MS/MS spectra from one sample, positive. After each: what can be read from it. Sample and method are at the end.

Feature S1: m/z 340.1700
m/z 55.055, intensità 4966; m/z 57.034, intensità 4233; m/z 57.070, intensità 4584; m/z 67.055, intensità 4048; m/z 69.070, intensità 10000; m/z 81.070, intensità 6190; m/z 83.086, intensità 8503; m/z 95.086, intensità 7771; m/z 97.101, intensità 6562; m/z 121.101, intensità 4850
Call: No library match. Candidate ion formulas, none certain: C24H22NO+, score 0.81. Under C24H22NO+: peaks explained: 83.086 C6H11+, 69.070 C5H9+. Retention time: 8.5 min.

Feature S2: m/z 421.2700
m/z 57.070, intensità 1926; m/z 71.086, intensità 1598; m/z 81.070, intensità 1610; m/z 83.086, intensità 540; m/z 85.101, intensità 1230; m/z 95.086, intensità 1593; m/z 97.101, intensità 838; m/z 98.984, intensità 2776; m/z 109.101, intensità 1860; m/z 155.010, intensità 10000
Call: Ion formula probably C21H42O6P+. Likely class: Glycerophospholipids. Estimated probability 0.74. Retention time: 8.5 min.
Candidates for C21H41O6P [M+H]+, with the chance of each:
- CPA(18:0/0:0), CCCCCCCCCCCCCCCCCC(=O)OCC1COP(=O)(O)O1 0.41
- none of these 0.59

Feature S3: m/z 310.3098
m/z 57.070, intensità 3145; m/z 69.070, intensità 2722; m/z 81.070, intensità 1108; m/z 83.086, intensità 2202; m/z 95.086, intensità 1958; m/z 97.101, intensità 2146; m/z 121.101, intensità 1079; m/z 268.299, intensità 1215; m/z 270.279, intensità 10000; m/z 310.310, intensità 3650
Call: Ion C20H40NO+, likely [M+H]+ of C20H39NO; structure open. Estimated probability 0.73. Retention time: 8.5 min.

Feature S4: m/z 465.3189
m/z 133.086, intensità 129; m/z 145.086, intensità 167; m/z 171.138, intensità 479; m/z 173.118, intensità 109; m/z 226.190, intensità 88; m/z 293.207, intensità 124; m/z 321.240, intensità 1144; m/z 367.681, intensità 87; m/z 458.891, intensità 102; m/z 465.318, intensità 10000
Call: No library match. Candidate ion formulas, none certain: C25H46NaO6+, score 0.12. Fragments with one fitting formula: 171.138 C10H19O2+, 145.086 C7H13O3+, 133.086 C6H13O3+. Retention time: 8.5 min.

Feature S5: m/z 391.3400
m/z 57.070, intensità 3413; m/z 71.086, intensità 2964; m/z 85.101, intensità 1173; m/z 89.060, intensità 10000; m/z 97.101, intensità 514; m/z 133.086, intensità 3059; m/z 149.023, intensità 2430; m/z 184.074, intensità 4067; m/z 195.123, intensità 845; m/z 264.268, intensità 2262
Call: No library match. No confident formula. Fragments with one fitting formula: 133.086 C6H13O3+, 89.060 C4H9O2+, 57.070 C4H9+. Retention time: 8.6 min.

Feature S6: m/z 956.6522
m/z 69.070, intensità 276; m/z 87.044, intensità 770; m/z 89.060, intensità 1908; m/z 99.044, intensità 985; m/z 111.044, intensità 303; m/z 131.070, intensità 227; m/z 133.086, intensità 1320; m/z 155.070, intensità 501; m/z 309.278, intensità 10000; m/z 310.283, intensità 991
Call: Ion formula probably C48H94NO17+. Estimated probability 0.66. Retention time: 8.7 min.

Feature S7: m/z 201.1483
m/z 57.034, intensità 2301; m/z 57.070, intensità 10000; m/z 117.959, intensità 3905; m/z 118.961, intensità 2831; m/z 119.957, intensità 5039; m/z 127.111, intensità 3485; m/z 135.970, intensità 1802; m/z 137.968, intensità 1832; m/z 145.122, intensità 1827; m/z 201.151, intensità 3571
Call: A weak lead: MG 8:0, C11H22O4, [M+H-H2O]+. Estimated probability 0.57. Retention time: 8.7 min.

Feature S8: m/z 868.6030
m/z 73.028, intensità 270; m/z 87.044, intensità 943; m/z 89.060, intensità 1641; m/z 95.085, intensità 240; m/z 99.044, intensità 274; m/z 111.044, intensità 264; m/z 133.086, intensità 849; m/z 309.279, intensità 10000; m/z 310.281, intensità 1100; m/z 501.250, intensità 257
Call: Assigned ions: 309.279 C20H37O2+, 133.086 C6H13O3+, 89.060 C4H9O2+, 87.044 C4H7O2+. Ion formula probably C44H86NO15+. Estimated probability 0.64. Retention time: 8.7 min.

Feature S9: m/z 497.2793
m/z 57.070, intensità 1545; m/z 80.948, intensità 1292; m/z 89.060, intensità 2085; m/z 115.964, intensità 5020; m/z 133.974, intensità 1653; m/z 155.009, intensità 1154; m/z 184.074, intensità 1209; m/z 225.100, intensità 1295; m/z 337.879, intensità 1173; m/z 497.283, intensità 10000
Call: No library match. No confident formula. Fragments with one fitting formula: 89.060 C4H9O2+, 57.070 C4H9+. Retention time: 8.7 min.

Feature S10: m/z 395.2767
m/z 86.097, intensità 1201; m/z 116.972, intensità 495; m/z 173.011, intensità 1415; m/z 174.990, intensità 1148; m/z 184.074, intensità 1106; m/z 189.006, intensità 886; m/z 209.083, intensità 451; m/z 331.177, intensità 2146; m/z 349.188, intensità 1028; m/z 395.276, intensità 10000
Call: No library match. No confident formula. Fragments with one fitting formula: 86.097 C5H12N+. Retention time: 8.8 min.

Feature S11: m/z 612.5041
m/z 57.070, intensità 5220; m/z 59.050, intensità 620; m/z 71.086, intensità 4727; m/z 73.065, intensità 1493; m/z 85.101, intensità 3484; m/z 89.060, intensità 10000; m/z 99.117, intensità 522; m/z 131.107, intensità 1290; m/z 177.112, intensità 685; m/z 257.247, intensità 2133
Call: [M+NH4]+ of C32H66O9; a weak lead is CCCCCCCCCCCCOCCOCCOCCOCCOCCOCCOCCOCCOCCCC or something close to it. Estimated probability 0.62. Retention time: 8.8 min.
Candidates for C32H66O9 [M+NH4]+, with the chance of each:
- CCCCCCCCCCCCOCCOCCOCCOCCOCCOCCOCCOCCOCCCC 0.62
- CCCCCCCCCCCCCCCCOCCOCCOCCOCCOCCOCCOCCOCCO 0.04
- none of these 0.34

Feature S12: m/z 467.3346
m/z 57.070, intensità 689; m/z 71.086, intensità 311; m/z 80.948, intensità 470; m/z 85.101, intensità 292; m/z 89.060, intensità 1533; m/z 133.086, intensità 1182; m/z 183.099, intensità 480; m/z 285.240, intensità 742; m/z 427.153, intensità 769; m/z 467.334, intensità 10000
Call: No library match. No confident formula. Fragments with one fitting formula: 133.086 C6H13O3+, 89.060 C4H9O2+, 57.070 C4H9+. Retention time: 8.8 min.

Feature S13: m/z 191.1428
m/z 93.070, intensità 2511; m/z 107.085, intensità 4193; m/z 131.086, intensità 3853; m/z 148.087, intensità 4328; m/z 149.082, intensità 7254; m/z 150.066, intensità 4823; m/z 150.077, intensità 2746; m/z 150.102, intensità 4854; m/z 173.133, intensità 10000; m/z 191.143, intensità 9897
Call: Ion formula C13H19O+; adduct and structure open. This scan alone may not settle the call. Retention time: 8.8 min.

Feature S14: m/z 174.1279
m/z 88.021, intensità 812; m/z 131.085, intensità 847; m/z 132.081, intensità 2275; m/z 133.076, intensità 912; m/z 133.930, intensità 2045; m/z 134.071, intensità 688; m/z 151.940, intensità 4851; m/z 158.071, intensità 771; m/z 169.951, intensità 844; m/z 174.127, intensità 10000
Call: Ion formula C12H16N+; adduct and structure open. Retention time: 8.8 min.

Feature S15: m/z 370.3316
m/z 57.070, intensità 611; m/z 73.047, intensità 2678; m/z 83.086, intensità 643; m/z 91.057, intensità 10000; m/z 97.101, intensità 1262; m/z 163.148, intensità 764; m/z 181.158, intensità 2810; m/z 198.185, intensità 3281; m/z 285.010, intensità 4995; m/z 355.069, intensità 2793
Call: Ion formula probably C22H44NO3+. Much of the strong signal is not assigned to this ion. Retention time: 8.9 min.

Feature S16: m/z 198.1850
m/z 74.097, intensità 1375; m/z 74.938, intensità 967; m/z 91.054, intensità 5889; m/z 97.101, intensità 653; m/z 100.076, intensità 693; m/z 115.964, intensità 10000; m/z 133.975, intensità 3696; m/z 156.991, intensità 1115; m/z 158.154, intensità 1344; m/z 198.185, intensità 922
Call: Ion formula probably C12H24NO+. Much of the strong signal is not assigned to this ion. Retention time: 8.9 min.

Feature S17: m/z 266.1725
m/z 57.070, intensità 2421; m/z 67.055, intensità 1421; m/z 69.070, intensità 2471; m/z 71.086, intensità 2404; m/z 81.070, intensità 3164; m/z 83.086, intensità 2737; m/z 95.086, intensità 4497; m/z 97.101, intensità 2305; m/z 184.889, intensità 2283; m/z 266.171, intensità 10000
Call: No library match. No confident formula. Fragments with one fitting formula: 95.086 C7H11+, 83.086 C6H11+, 81.070 C6H9+. Retention time: 8.9 min.

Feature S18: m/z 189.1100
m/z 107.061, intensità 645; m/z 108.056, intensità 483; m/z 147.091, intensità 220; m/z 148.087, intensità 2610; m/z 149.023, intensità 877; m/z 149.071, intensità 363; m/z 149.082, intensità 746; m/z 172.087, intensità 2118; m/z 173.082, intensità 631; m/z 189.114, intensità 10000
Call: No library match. No confident formula. Fragments with one fitting formula: 108.056 C5H6N3+, 107.061 C6H7N2+. Retention time: 9.0 min.

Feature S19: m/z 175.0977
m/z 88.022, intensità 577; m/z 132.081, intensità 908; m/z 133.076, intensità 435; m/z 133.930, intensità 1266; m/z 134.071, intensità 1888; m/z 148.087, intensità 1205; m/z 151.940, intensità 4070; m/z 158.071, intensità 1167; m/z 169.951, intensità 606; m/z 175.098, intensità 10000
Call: Ion formula probably C9H11N4+. The call may need more than this one scan. Retention time: 9.1 min.

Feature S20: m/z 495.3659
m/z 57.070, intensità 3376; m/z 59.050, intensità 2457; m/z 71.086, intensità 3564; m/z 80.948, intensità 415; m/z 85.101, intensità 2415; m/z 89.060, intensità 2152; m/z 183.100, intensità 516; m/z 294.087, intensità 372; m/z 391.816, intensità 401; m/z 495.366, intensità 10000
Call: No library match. Candidate ion formulas, none certain: C29H51O6+, score 0.36; C27H52NaO6+, score 0.26. Fragments with one fitting formula: 71.086 C5H11+, 59.050 C3H7O+, 57.070 C4H9+. Retention time: 9.2 min.

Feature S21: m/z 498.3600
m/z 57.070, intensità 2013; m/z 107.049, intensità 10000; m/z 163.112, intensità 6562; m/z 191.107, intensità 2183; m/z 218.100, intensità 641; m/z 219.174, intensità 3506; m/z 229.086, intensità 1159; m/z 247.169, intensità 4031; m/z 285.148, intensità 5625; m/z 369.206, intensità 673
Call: Peaks explained: 285.148 C18H21O3+, 163.112 C11H15O+, 107.049 C7H7O+. Ion C31H48NO4+, likely [M+NH4]+ of C31H44O4; structure open. Estimated probability 0.87. Retention time: 9.3 min.

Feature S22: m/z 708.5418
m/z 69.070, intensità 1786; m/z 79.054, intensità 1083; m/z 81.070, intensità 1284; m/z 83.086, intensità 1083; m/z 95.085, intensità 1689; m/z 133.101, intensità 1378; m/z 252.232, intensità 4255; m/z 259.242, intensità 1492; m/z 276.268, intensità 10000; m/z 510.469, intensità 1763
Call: Fragments: 276.268 C19H34N+, 252.232 C16H30NO+, 69.070 C5H9+. Ion C41H74NO8+, likely [M+H]+ of C41H73NO8; structure open. Estimated probability 0.75. Retention time: 9.4 min.

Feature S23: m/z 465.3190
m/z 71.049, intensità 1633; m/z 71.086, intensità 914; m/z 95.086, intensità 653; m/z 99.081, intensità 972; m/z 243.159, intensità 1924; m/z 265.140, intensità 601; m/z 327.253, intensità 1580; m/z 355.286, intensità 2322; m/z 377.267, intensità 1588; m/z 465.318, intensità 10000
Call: Assigned ions: 243.159 C13H23O4+, 71.049 C4H7O+. Ion formula probably C25H46NaO6+. Estimated probability 0.55. Retention time: 9.4 min.

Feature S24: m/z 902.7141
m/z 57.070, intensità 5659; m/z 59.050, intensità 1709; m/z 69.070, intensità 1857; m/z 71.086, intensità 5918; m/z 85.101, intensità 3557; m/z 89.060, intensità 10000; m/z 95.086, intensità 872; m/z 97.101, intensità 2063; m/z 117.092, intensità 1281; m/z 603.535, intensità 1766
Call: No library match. No confident formula. Fragments with one fitting formula: 89.060 C4H9O2+, 71.086 C5H11+, 57.070 C4H9+. Retention time: 9.6 min.

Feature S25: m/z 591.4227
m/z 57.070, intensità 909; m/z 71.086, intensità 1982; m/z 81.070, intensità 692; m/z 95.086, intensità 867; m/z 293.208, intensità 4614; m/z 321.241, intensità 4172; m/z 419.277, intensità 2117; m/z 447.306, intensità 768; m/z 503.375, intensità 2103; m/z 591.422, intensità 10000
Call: Ion formula probably C33H60NaO7+. Retention time: 9.7 min.

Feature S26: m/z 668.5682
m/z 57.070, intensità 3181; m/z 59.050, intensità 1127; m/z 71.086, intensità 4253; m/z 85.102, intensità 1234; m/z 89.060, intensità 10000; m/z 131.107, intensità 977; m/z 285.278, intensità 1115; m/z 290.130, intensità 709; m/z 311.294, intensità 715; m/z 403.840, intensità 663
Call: [M+NH4]+ of C36H74O9; a weak lead is CCCCCCCCCCCCCCCOCC(C)OCC(C)OCC(C)OCC(C)OCC(C)OCCOCCOCCO or something close to it. Estimated probability 0.52. Retention time: 9.7 min.
Candidates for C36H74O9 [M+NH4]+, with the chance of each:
- CCCCCCCCCCCCCCOCC(C)OCC(C)OCC(C)OCC(C)OCC(C)OCC(C)OCCOCCO 0.17
- CCCCCCCCCCCCCCCOCC(C)OCC(C)OCC(C)OCC(C)OCC(C)OCCOCCOCCO 0.08
- CCCCCCCCCCCCCCCCOCC(C)OCC(C)OCC(C)OCC(C)OCCOCCOCCOCCO (in silico) 0.03
- none of these 0.72

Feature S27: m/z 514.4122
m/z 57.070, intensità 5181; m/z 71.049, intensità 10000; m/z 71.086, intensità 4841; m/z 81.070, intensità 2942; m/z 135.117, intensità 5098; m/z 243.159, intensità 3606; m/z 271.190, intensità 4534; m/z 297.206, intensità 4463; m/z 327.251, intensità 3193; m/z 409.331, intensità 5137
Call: Ion formula probably C29H56NO6+. Retention time: 9.7 min.

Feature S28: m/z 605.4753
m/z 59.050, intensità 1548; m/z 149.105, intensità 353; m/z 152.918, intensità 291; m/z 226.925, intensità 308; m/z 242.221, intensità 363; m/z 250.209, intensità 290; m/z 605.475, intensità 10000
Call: Ion formula probably C35H66NaO6+. This scan alone may not settle the call. Retention time: 9.8 min.

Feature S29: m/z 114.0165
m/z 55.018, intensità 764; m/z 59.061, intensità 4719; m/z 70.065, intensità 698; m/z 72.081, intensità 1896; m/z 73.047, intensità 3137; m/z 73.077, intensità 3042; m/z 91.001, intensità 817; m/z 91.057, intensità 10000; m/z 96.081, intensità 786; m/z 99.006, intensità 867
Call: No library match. No confident formula. Retention time: 9.8 min.

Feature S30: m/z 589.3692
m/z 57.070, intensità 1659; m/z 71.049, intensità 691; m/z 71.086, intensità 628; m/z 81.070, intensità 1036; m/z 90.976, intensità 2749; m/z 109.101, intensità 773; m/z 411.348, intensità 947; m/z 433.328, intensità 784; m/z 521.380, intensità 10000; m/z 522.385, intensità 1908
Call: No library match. No confident formula. Fragments with one fitting formula: 109.101 C8H13+, 81.070 C6H9+, 57.070 C4H9+. Retention time: 9.9 min.

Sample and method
Source given for the study: food fermentation metagenome
Instrument: Q Exactive
Preparation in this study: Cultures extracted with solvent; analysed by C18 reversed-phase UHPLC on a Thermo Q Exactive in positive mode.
Method: C18 RP-UHPLC positive, Q Exactive
Study: cheese cultures - Jan 2018
Repository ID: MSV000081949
